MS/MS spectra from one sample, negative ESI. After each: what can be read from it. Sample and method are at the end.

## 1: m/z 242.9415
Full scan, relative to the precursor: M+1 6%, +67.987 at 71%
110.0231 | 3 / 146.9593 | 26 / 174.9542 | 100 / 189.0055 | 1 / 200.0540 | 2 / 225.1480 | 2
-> Likely inorganic or metal-containing ion. It comes off at 514 s. Collision energy 25.

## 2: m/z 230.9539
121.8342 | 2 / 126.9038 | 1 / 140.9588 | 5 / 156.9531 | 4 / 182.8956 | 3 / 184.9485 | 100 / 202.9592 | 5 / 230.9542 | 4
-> Likely inorganic or metal-containing ion. It comes off at 504 s. Collision energy 25.

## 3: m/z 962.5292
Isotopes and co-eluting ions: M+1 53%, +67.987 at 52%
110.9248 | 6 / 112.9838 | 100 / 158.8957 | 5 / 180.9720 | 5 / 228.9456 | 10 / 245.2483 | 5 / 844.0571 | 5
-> Tentative composition C49H82NNaO14P-. Another ion of the same compound would help confirm this. It comes off at 509 s. Collision energy 25.
Fragment ions: 112.9838 C2H2NaO4-

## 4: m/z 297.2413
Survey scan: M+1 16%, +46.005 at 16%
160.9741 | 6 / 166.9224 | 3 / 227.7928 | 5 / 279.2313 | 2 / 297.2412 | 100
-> Composition C18H33O3-; not identified further. A better scan would help confirm this. It comes off at 510 s. Collision energy 25.

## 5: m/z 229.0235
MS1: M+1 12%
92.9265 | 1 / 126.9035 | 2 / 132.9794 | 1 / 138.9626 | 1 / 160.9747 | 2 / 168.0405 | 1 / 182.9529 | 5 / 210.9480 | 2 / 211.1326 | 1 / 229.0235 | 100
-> Likely inorganic or metal-containing ion. It comes off at 509 s. Collision energy 25.

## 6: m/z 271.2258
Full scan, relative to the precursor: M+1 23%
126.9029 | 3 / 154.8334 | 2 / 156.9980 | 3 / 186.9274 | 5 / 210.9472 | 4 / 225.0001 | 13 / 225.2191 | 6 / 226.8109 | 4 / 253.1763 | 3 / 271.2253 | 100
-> Tentative composition C16H31O3-. It comes off at 505 s. Collision energy 25.

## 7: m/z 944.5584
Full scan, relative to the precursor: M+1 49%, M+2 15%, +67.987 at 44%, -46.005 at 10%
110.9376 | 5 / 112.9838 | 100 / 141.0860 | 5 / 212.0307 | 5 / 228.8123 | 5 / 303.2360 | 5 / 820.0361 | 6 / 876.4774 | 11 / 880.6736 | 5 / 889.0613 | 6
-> Tentative composition C50H84NNaO12P-. Another ion of the same compound would help confirm this. It comes off at 509 s. Collision energy 25.
Fragment ions: 112.9838 C2H2NaO4-

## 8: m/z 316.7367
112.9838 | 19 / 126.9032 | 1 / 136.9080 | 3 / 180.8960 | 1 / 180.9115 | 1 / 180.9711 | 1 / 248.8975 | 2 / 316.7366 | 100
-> Likely inorganic or metal-containing ion. It comes off at 513 s. Collision energy 25.

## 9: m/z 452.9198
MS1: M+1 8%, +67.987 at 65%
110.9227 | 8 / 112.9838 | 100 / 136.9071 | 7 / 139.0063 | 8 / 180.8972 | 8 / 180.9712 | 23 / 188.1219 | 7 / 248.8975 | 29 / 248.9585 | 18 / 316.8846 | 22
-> Likely inorganic or metal-containing ion. It comes off at 510 s. Collision energy 25.

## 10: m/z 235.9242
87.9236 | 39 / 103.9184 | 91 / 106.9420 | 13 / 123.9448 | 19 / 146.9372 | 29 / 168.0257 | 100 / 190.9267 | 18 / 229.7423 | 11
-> Likely inorganic or metal-containing ion. It comes off at 512 s. Collision energy 25.

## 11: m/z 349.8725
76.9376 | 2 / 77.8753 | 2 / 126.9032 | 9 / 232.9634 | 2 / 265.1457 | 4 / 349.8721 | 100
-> Likely inorganic or metal-containing ion. It comes off at 501 s. Collision energy 25.

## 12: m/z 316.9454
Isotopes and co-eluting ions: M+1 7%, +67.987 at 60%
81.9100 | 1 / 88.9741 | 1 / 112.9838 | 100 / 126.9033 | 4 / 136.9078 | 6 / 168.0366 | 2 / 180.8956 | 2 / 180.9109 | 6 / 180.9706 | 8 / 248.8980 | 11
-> Likely inorganic or metal-containing ion. It comes off at 505 s. Collision energy 25.

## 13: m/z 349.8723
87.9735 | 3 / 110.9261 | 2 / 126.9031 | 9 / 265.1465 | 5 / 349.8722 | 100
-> Likely inorganic or metal-containing ion. It comes off at 509 s. Collision energy 25.

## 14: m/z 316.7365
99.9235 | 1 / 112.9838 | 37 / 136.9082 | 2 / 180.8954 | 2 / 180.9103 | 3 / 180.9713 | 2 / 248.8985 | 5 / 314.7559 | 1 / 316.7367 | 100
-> Likely inorganic or metal-containing ion. The spectrum may be mixed. It comes off at 505 s. Collision energy 25.

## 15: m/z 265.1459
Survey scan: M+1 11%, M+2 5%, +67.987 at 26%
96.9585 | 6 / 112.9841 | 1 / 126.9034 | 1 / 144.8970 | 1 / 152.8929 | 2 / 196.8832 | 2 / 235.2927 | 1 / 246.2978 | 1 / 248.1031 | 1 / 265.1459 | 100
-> Likely inorganic or metal-containing ion. It comes off at 506 s. Collision energy 25.

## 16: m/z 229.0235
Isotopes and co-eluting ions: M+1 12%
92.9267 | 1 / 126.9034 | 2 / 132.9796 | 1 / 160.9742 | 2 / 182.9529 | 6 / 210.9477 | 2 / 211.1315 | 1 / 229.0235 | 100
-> Likely inorganic or metal-containing ion. It comes off at 502 s. Collision energy 25.

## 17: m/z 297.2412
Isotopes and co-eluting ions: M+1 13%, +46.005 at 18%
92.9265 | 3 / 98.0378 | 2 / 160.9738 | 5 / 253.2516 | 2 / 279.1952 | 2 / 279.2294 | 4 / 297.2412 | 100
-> Tentative composition C18H33O3-. It comes off at 502 s. Collision energy 25.

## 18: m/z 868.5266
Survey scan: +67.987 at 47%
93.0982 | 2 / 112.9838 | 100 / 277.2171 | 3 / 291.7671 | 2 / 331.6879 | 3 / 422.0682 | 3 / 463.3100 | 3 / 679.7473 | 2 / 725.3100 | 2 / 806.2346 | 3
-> Tentative composition C44H80NNaO12P-. Another ion of the same compound would help confirm this. It comes off at 513 s. Collision energy 25.
Fragment ions: 112.9838 C2H2NaO4-

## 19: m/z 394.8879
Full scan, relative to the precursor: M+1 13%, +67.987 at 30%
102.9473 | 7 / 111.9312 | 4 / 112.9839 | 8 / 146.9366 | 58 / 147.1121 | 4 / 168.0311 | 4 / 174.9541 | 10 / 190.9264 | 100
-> Likely inorganic or metal-containing ion. It comes off at 506 s. Collision energy 25.

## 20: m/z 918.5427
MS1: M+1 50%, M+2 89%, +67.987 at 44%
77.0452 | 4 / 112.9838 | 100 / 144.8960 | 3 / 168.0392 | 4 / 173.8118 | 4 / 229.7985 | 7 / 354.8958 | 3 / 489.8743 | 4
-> Tentative composition C48H82NNaO12P-. Another ion of the same compound would help confirm this. It comes off at 502 s. Collision energy 25.
Fragment ions: 112.9838 C2H2NaO4-

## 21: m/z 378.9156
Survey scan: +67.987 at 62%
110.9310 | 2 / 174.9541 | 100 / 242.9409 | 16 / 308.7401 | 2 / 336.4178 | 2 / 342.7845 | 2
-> Likely inorganic or metal-containing ion. It comes off at 506 s. Collision energy 25.

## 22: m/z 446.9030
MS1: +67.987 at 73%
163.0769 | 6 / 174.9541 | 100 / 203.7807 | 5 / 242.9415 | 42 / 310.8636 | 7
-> Likely inorganic or metal-containing ion. It comes off at 508 s. Collision energy 25.

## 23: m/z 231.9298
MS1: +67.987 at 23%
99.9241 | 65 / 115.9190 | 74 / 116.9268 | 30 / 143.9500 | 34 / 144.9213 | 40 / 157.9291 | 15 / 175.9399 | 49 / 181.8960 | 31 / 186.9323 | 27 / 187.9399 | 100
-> Likely inorganic or metal-containing ion. It comes off at 514 s. Collision energy 25.

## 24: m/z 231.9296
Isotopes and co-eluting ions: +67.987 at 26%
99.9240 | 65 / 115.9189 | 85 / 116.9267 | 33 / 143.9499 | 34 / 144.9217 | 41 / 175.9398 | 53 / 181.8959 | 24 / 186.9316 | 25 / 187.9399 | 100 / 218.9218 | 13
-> Likely inorganic or metal-containing ion. It comes off at 507 s. Collision energy 25.

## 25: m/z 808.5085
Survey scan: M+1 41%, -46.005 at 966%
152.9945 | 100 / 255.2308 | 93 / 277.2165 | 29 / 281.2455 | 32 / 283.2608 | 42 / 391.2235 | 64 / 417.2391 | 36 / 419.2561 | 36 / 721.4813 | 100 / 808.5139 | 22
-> Composition C44H75NO10P-; not identified further. Likely class: Glycerophospholipids. It comes off at 514 s. Collision energy 25.
Fragment ions: 808.5139 precursor | 419.2561 C28H35O3- | 391.2235 C19H36O6P- | 281.2455 C18H33O2- | 255.2308 C16H31O2- | 152.9945 C3H6O5P-

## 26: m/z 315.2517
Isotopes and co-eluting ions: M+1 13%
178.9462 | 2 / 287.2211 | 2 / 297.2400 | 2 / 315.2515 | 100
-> Ion C18H35O4-, likely [M-H]- of C18H36O4; structure open. It comes off at 508 s. Collision energy 25.

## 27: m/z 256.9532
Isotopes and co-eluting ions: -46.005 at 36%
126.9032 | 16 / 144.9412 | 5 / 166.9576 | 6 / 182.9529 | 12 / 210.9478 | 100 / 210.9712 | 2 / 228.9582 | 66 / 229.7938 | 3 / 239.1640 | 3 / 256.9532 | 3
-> Likely inorganic or metal-containing ion. It comes off at 510 s. Collision energy 25.

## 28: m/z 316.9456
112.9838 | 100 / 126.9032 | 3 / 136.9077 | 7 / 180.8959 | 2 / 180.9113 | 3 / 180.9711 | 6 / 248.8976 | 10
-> Likely inorganic or metal-containing ion. The spectrum may be mixed. It comes off at 513 s. Collision energy 25.

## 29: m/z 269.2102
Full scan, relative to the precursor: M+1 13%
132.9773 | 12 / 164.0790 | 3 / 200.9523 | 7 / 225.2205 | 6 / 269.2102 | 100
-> Composition C16H29O3-; not identified further. A better scan would help confirm this. It comes off at 511 s. Collision energy 25.

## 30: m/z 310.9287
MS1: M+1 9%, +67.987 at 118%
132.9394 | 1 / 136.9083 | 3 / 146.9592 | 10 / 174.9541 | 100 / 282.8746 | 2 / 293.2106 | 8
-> Likely inorganic or metal-containing ion. It comes off at 506 s. Collision energy 25.

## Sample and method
Source: Mus musculus
MS platform: Thermo Q Exactive Plus Orbitrap
Preparation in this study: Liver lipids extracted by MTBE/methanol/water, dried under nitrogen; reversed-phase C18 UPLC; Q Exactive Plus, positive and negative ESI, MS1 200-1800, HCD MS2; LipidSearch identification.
Method: negative mode, reversed phase C18
Time: 16 weeks
Treatment: high-fat diet
Genotype: wild type
Material: liver
Title: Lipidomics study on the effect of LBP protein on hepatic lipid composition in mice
